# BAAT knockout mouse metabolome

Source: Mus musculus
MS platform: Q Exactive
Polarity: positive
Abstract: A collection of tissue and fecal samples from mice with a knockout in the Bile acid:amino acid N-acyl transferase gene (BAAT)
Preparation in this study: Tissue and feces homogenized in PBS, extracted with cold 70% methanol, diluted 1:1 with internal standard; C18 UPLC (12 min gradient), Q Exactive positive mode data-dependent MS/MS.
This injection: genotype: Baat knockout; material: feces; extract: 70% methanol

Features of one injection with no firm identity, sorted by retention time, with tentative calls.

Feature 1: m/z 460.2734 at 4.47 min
TALL: 150.0584 [C5H12NO2S+] 104.0529 [C4H10NS+] | MEDIUM: 133.0318 [C5H9O2S+] 56.0497 [C3H6N+] 70.0652 [C4H8N+] 102.0548 [C4H8NO2+] 86.0963 [C5H12N+] 61.0108 [C2H5S+] | SHORT: 55.0545 [C4H7+] 107.0489 [C7H7O+] 72.0808 [C4H10N+] 213.1243 415.2260 93.0699 [C7H9+] 69.0700 [C5H9+] 125.0958 [C8H13O+] 275.2022 189.1116 [C9H17O4+] 107.0851 [C8H11+] 87.0263 [C4H7S+] 137.0597 [C8H9O2+] 105.0697 [C8H9+] 91.0543 [C7H7+] 74.0600 [C3H8NO+] 172.9100 243.1329 186.2212 [C12H28N+] 219.9322 153.9972 264.1160 155.0089 55.0178
Assignment: C23H42NO6S+; most likely C23H41NO6S as [M+H]+. No structure assigned. (p = 0.71)

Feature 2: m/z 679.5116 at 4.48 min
TALL: 114.0914 [C6H12NO+] 679.5121 [precursor] | MEDIUM: 96.0809 [C6H10N+] 209.1643 [C12H21N2O+] 113.1071 [C6H13N2+] 322.2488 [C18H32N3O2+] 86.0964 [C5H12N+] 228.1597 [C12H22NO3+] 661.4979 69.0698 [C5H9+] | SHORT: 226.1915 [C12H24N3O+] 70.0653 [C4H8N+] 84.0808 [C5H10N+] 548.4108 110.0712 [C5H8N3+] 339.2761 [C18H35N4O2+] 72.0809 [C4H10N+] 540.7737 435.3338 [C24H43N4O3+] 253.3149 131.0957 56.0831 52.0616
Assignment: Likely O=C1CCCCCNC(=O)CCCCCNC(=O)CCCCCNC(=O)CCCCCNC(=O)CCCCCNC(=O)CCCCCN1 (C36H66N6O6, [M+H]+). (p = 0.73).
Chance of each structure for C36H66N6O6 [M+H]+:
  0.73 O=C1CCCCCNC(=O)CCCCCNC(=O)CCCCCNC(=O)CCCCCNC(=O)CCCCCNC(=O)CCCCCN1
  0.27 not listed

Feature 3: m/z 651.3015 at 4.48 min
TALL: 619.2753 [C33H39N4O8+ loss of CH4O] 337.1179 [C19H17N2O4+] 279.1125 [C17H15N2O2+] 309.1237 [C18H17N2O3+] 478.1964 [C26H28N3O6+] 166.0863 [C9H12NO2+] | MEDIUM: 339.1339 [C19H19N2O4+] 297.1235 [C17H17N2O3+] 510.2226 [C27H32N3O7+] 265.1332 [C17H17N2O+] 369.1424 [C17H23NO8+•] 338.1259 [C19H18N2O4+•] 140.0706 [C7H10NO2+] 310.1324 371.1606 [C20H23N2O5+] 263.1172 [C17H15N2O+] 164.0706 [C9H10NO2+] 136.0755 [C8H10NO+] 651.3033 [precursor] 122.0600 [C7H8NO+] 174.0550 [C10H8NO2+] 385.1391 [C20H21N2O6+] 251.1174 [C16H15N2O+] | SHORT: 239.1176 [C15H15N2O+] 86.0963 [C5H12N+] 291.1125 [C18H15N2O2+] 176.0708 [C10H10NO2+] 298.1304 311.1379 319.1064 [C19H15N2O3+] 277.0975 [C17H13N2O2+] 280.1213 281.1278 [C17H17N2O2+] 70.0650 [C4H8N+] 307.1648 [C16H23N2O4+] 148.0758 [C9H10NO+]
Assignment: C34H43N4O9+; most likely C34H42N4O9 as [M+H]+. No structure assigned. (p = 0.81).
Chance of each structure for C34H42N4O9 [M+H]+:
  0.06 COC(=O)C1C(=O)c2c([nH]c(CC3NC(=O)C(C)=C3CCO)c2C)C1c1[nH]c(CC2NC(=O)C(CCO)=C2C)c(C)c1CCC(=O)O (in silico)
  0.04 COC(=O)C1C(=O)c2c([nH]c(Cc3[nH]c(C=O)c(C)c3CCO)c2C)C1c1[nH]c(CC2NC(=O)C(CO)C2C)c(C)c1CCC(=O)O (in silico)
  0.90 not listed

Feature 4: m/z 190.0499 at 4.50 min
TALL: 162.0549 [C9H8NO2+ loss of CO] 190.0498 [precursor] | MEDIUM: 116.0493 [C8H6N+ loss of C2H2O3] 144.0441 [C9H6NO+ loss of CH2O2] | SHORT: 149.0236 [C8H5O3+ loss of C2H3N] 91.0601
Assignment: Likely Kynurenic acid, O=C(O)c1cc(=O)c2ccccc2[nH]1 (C10H7NO3, [M+H]+). Class: Quinolines and derivatives. (p = 0.78).
Chance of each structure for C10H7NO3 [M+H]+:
  0.78 Kynurenic acid, O=C(O)c1cc(=O)c2ccccc2[nH]1
  0.05 8-hydroxy-2-quinolinecarboxylic acid, O=C(O)c1ccc2cccc(O)c2n1
  0.17 not listed

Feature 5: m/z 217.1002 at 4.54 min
TALL: 69.0336 [C4H5O+] 140.0707 [C7H10NO2+ loss of C2H7NS] | MEDIUM: 98.0601 [C5H8NO+] 217.1016 [precursor] | SHORT: 173.0808 132.0478 [C5H10NOS+ loss of C4H7NO] 155.0701 111.0441 [C6H7O2+] 114.0372 [C5H8NS+] 83.0492 [C5H7O+] 72.0808 [C4H10N+] 72.0443 55.0544 129.0693 149.0744 146.0632 102.0369
Assignment: C9H17N2O2S+; most likely C9H16N2O2S as [M+H]+. No structure assigned. (p = 0.84)

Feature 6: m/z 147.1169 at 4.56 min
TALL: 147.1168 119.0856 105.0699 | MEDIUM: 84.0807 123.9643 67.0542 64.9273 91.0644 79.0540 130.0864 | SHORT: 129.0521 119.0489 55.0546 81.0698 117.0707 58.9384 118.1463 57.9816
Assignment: Precursor loses C2H4 to 119.0856, C3H6 to 105.0699, C5H8 to 79.0540. Fragments with one fitting formula: 119.0856 C9H11+, 105.0699 C8H9+, 81.0698 C6H9+, 79.0540 C6H7+, 67.0542 C5H7+, 55.0546 C4H7+. No confident formula. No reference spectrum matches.

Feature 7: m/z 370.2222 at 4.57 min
TALL: 335.1851 [C19H27O5+ loss of H2O + NH3] | MEDIUM: 109.1012 [C8H13+] 271.1696 [C18H23O2+ loss of CH9NO4] 289.1793 [C18H25O3+ loss of CH7NO3] 105.0699 [C8H9+] 81.0700 [C6H9+] 67.0543 [C5H7+] 95.0856 [C7H11+] 89.0595 [C4H9O2+] | SHORT: 93.0699 [C7H9+] 253.1587 [C18H21O+] 119.0859 [C9H11+] 317.1755 [C19H25O4+ loss of 2 H2O + NH3] 137.0961 [C9H13O+] 133.1010 [C10H13+] 55.0545 [C4H7+] 145.1018 [C11H13+] 352.2333 147.1164 [C11H15+] 269.1867 72.0808 153.0910 [C9H13O2+] 86.0964 268.1806 169.1009 [C13H13+] 107.0858 [C8H11+] 91.0542 [C7H7+] 224.1397 121.0642 [C8H9O+] 123.0800 [C8H11O+] 277.2315 55.0182 [C3H3O+] 70.0654 89.0648
Assignment: Tentative composition C19H32NO6+. (p = 0.72)

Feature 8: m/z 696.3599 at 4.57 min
TALL: 619.2767 337.1183 [C19H17N2O4+] | MEDIUM: 651.3030 279.1126 [C17H15N2O2+] 166.0863 [C9H12NO2+] 309.1234 [C18H17N2O3+] 339.1339 [C19H19N2O4+] 510.2249 478.1979 [C26H31NaO7+•] 297.1227 [C17H17N2O3+] 338.1256 140.0707 [C7H10NO2+] 265.1331 [C17H17N2O+] 385.1388 [C20H21N2O6+] 371.1591 369.1454 263.1176 [C17H15N2O+] 310.1321 136.0761 [C8H10NO+] 174.0549 [C10H8NO2+] | SHORT: 307.1646 [C16H23N2O4+] 122.0603 [C7H8NO+] 164.0706 [C9H10NO2+] 293.1278 [C18H17N2O2+] 239.1179 [C15H15N2O+] 311.1383 [C18H19N2O3+] 176.0702 [C10H10NO2+] 110.0600 [C6H8NO+] 148.0757 [C9H10NO+] 601.2667 265.0965 [C16H13N2O2+] 313.1179 [C17H17N2O4+] 271.1440 [C16H19N2O2+] 319.1083 124.0760 [C7H10NO+] 298.1313 [C18H17N3Na+]
Assignment: Tentative composition C34H51N5NaO9+. Another ion of the same compound would help confirm this. (p = 0.58)

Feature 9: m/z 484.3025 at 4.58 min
TALL: 484.3018 [precursor] 110.0713 [C5H8N3+] | MEDIUM: 156.0766 [C6H10N3O2+] 438.2980 83.0603 [C4H7N2+] 95.0605 [C5H7N2+] | SHORT: 81.0698 [C6H9+] 93.0447 [C5H5N2+] 67.0543 [C5H7+] 420.2846 [C23H38N3O4+ loss of CH2O2 + H2O] 55.0544 [C4H7+] 112.0872 [C5H10N3+] 126.0218 318.2180 [C18H28N3O2+] 466.2913 [C24H40N3O6+ loss of H2O] 95.0857 [C7H11+] 72.0806 [C4H10N+] 70.0650 [C4H8N+] 97.1016 [C7H13+] 107.0856 93.0701 206.1183 107.0490 79.0541 71.0853 95.0493 84.0807 359.1342 83.0856 81.0334
Assignment: C24H42N3O7+; most likely C24H41N3O7 as [M+H]+. No structure assigned. This scan alone may not settle the call. (p = 0.76)

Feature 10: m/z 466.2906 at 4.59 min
TALL: 466.2915 [precursor] 110.0713 [C5H8N3+] | MEDIUM: 156.0770 [C6H10N3O2+] 95.0604 [C5H7N2+] | SHORT: 83.0602 [C4H7N2+] 81.0698 [C6H9+] 95.0857 [C7H11+] 420.2850 [C23H38N3O4+ loss of CH2O2] 67.0543 [C5H7+] 55.0545 [C4H7+] 126.0220 93.0447 [C5H5N2+] 69.0699 [C5H9+] 105.0698 [C8H9+] 79.0543 [C6H7+] 86.0962 [C5H12N+] 121.1015 [C9H13+] 97.1013 [C7H13+] 83.0490 441.1750 131.0856 125.0958 84.0809 93.0698 70.0650 273.6941 107.0856 119.0852
Assignment: Tentative composition C24H40N3O6+. (p = 0.64)

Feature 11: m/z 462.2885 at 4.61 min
TALL: 150.0584 [C5H12NO2S+] 104.0528 [C4H10NS+] | MEDIUM: 133.0318 [C5H9O2S+] 56.0497 [C3H6N+] 61.0108 [C2H5S+] 102.0549 [C4H8NO2+] | SHORT: 55.0545 [C4H7+] 97.1011 [C7H13+] 189.1127 [C9H17O4+] 83.0855 [C6H11+] 125.0959 [C8H13O+] 87.0265 [C4H7S+] 81.0698 [C6H9+] 71.0855 95.0855 99.0803 67.0543
Assignment: Tentative composition C23H44NO6S+. (p = 0.72)

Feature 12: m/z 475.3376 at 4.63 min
TALL: 84.0808 [C5H10N+] | MEDIUM: 311.2209 [C18H31O4+] 130.0865 [C6H12NO2+] 475.3390 [precursor] 293.2106 343.2234 [C17H31N2O5+] 189.1234 [C8H17N2O3+] 128.0707 [C6H10NO2+] 70.0651 [C4H8N+] | SHORT: 271.2009 [C14H27N2O3+] 139.1121 [C9H15O+] 147.1129 [C6H15N2O2+] 67.0543 [C5H7+] 86.0965 [C5H12N+] 72.0808 [C4H10N+] 109.1011 [C8H13+] 173.1174 [C9H17O3+] 93.0700 [C7H9+] 125.1076 [C7H13N2+] 69.0699 [C5H9+] 95.0490 [C6H7O+] 55.0543 [C4H7+] 126.0913 [C7H12NO+] 105.0702 [C8H9+] 189.1082 128.1068 [C7H14NO+] 287.0127 290.7513 214.0355 [C8H8NO6+] 172.0948 103.0534 [C8H7+] 91.0663 116.8456 75.0572 81.0699 60.0446
Assignment: Tentative composition C24H47N2O7+. (p = 0.69)

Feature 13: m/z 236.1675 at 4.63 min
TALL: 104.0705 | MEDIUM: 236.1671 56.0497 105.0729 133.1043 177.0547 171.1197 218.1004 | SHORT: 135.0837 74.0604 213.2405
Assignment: Ranked ion formulas (unconfirmed): C11H26NO2S+ (score 0.70, explains 78%). The first would be C11H25NO2S as [M+H]+. If C11H26NO2S+: peaks explained: 171.1197 C10H19S+, 135.0837 C6H15OS+, 133.1043 C7H17S+, 104.0705 C4H10NO2+, 74.0604 C3H8NO+, 56.0497 C3H6N+. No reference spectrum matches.

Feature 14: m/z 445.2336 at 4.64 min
TALL: 137.0598 [C8H9O2+] 72.0808 [C4H10N+] | MEDIUM: 250.1439 [C14H20NO3+] 267.1704 [C14H23N2O3+] 445.2349 [precursor] 179.0704 [C10H11O3+] 57.0701 [C4H9+] 86.0962 [C5H12N+] | SHORT: 347.1843 [C20H27O5+ loss of C4H6N2O] 70.0650 [C4H8N+] 55.0545 [C4H7+] 84.0808 [C5H10N+] 173.1291 [C8H17N2O2+] 119.0856 [C9H11+] 91.0546 [C7H7+] 118.0861 [C5H12NO2+] 85.0651 [C5H9O+] 110.9195 420.2818 346.1873 69.0702 [C5H9+] 81.0695 395.9211 393.7566 408.7222 115.0098
Assignment: Tentatively JBIR-94, COc1cc(CCC(=O)NCCCCNC(=O)CCc2ccc(O)c(OC)c2)ccc1O (C24H32N2O6, [M+H]+). (p = 0.65).
Chance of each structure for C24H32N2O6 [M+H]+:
  0.65 JBIR-94, COc1cc(CCC(=O)NCCCCNC(=O)CCc2ccc(O)c(OC)c2)ccc1O
  0.35 not listed

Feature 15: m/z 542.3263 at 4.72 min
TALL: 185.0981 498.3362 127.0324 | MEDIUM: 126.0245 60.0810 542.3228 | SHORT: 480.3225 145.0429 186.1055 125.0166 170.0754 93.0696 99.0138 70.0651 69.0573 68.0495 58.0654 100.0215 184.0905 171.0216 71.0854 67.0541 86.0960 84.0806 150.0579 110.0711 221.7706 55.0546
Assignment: Precursor loses CO2 to 498.3362. Fragments with one fitting formula: 93.0696 C7H9+, 70.0651 C4H8N+, 68.0495 C4H6N+, 60.0810 C3H10N+. No confident formula. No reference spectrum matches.

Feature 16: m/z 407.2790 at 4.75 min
TALL: 371.2584 [C24H35O3+ loss of 2 H2O] 353.2477 [C24H33O2+ loss of 3 H2O] | MEDIUM: 335.2368 [C24H31O+ loss of H8O4] 211.1481 [C16H19+] 270.1972 [C19H26O+•] 95.0855 [C7H11+] 81.0698 [C6H9+] 169.1013 [C13H13+] 271.1691 255.1742 55.0545 [C4H7+] 237.1632 145.1012 [C11H13+] 67.0542 [C5H7+] 143.0856 [C11H11+] 155.0853 [C12H11+] 252.1873 93.0699 [C7H9+] 253.1958 209.1328 [C16H17+] 197.1315 [C15H17+] 101.0598 [C5H9O2+] 157.1015 [C12H13+] 147.1167 [C11H15+] 105.0701 [C8H9+] 107.0854 [C8H11+] 253.1584 | SHORT: 119.0856 [C9H11+] 170.1092 171.1169 [C13H15+] 79.0544 [C6H7+] 121.1011 [C9H13+] 185.1323 [C14H17+] 133.1010 [C10H13+] 159.1167 [C12H15+] 129.0697 [C10H9+]
Assignment: C24H39O5+; most likely C24H38O5 as [M+H]+. No structure assigned. (p = 0.82).
Chance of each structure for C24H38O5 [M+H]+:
  0.17 3beta,7alpha,12alpha-Trihydroxychol-5-en-24-oic Acid, CC(CCC(=O)O)C1CCC2C3C(O)C=C4CC(O)CCC4(C)C3CC(O)C12C
  0.05 CC(CCC(=O)O)C1C(O)CC2C3C(=O)CC4CC(O)CCC4(C)C3CCC21C (in silico)
  0.78 not listed
